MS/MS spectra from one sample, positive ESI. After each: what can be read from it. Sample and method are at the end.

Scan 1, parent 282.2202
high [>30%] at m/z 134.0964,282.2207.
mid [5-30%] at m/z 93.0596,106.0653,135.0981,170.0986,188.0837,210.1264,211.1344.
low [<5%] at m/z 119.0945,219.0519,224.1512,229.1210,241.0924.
Ion C20H28N+, likely [M+H]+ of C20H27N; structure open. Class: Benzene and substituted derivatives. This scan alone may not settle the call. Estimated probability 0.90. Retention 5.9 min.
Possible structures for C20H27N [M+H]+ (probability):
  29% N-phenyl-4-(2,4,4-trimethylpentan-2-yl)aniline, CC(C)(C)CC(C)(C)c1ccc(Nc2ccccc2)cc1
  3% DBDPA, CC(C)(C)c1ccc(Nc2ccc(C(C)(C)C)cc2)cc1
  68% not listed
Peak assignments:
  m/z 106.0653 C7H8N+ (loss of C13H20)
  m/z 134.0964 C9H12N+ (loss of C11H16)
  m/z 210.1264 C15H16N+ (loss of C5H12)
  m/z 211.1344 C15H17N+•
  m/z 282.2207 C20H28N+ (precursor)

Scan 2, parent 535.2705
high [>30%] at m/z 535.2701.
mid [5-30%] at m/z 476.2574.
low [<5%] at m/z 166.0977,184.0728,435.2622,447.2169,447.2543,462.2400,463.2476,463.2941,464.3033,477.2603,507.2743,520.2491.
Neutral losses: CO to 507.2743. Formula: undetermined. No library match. Retention 6.0 min.

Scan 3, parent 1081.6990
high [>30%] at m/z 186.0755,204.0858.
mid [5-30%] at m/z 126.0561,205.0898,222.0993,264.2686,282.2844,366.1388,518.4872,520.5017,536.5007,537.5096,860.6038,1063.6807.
Ion formula probably C54H101N2O19+. This ion alone may not settle the call. Estimated probability 0.66. Retention 6.6 min.
Peak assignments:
  m/z 186.0755 C8H12NO4+
  m/z 204.0858 C8H14NO5+
  m/z 264.2686 C18H34N+
  m/z 366.1388 C14H24NO10+
  m/z 860.6038 C46H86NO13+
  m/z 1063.6807 C54H99N2O18+ (loss of H2O)

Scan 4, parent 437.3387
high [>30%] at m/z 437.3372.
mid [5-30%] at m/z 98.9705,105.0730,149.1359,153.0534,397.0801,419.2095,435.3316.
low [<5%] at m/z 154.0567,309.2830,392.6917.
Ion formula probably C28H46NaO2+. This ion alone may not settle the call. Retention 6.6 min.

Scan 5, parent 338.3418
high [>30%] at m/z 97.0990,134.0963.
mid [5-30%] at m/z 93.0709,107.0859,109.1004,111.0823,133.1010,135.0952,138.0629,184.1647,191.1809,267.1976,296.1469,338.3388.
Ion formula probably C22H44NO+. This scan alone may not settle the call. Retention 6.7 min.

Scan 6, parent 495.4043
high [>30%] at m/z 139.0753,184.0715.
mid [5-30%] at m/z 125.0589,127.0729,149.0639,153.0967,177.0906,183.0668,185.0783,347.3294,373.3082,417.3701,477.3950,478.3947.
Low-mass fragments fit 139.0753 C8H11O2+. Formula: undetermined. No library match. Retention 6.8 min.

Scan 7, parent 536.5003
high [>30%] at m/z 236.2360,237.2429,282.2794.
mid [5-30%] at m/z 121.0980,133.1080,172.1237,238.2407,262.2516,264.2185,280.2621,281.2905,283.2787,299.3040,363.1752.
Ion formula probably C34H66NO3+. Estimated probability 0.59. Retention 7.3 min.
Peak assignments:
  m/z 236.2360 C16H30N+
  m/z 262.2516 C18H32N+
  m/z 280.2621 C18H34NO+
  m/z 282.2794 C18H36NO+

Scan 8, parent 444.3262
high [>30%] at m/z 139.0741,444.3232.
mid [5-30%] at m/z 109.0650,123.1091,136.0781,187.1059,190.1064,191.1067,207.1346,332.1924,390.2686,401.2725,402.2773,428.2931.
Neutral losses: C3H6 to 402.2773. Low-mass fragments fit 109.0650 C7H9O+. Formula: undetermined. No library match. Retention 7.5 min.

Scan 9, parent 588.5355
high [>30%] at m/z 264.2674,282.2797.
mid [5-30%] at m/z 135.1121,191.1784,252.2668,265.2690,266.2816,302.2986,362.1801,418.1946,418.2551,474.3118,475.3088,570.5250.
Ion C38H70NO3+, likely [M+H]+ of C38H69NO3; structure open. Class: Sphingolipids. Estimated probability 0.77. Retention 8.0 min.
Peak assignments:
  m/z 191.1784 C14H23+
  m/z 252.2668 C17H34N+
  m/z 264.2674 C18H34N+
  m/z 266.2816 C18H36N+
  m/z 570.5250 C38H68NO2+ (loss of H2O)

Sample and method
Organism or sample type: Mus musculus
Acquired on: impact
Genotype: ApoE knockout
Material: feces
Dataset: ApoE-Knockout Mice Hypoxia Antibiotics
